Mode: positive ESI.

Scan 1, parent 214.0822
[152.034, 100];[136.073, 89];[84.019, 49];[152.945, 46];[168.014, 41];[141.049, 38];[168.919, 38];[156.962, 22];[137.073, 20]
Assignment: Ion formula probably C11H13NNaO2+. This ion alone may not settle the call. Some main peaks are unassigned, so the spectrum may be mixed. tR 1.4 min.

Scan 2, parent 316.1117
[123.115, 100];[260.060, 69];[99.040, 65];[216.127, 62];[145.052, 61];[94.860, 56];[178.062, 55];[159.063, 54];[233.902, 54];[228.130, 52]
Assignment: Ion formula probably C19H19NNaS+. This ion alone may not settle the call. Some main peaks are unassigned, so the spectrum may be mixed. tR 3.3 min.

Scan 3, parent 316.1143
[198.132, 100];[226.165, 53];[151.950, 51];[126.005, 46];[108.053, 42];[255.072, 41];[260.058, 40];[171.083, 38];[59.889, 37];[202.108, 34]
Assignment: Ion formula probably C19H19NNaS+. This ion alone may not settle the call. Some main peaks are unassigned, so the spectrum may be mixed. tR 4.0 min.

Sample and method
MS platform: maXis
Preparation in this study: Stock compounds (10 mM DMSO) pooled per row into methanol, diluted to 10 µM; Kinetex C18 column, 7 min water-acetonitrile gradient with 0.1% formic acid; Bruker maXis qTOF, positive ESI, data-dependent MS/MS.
Extract: methanol
Dose: 10 µM
Run type: standard
Study: NIH Pharmacologically Active Library
Accession: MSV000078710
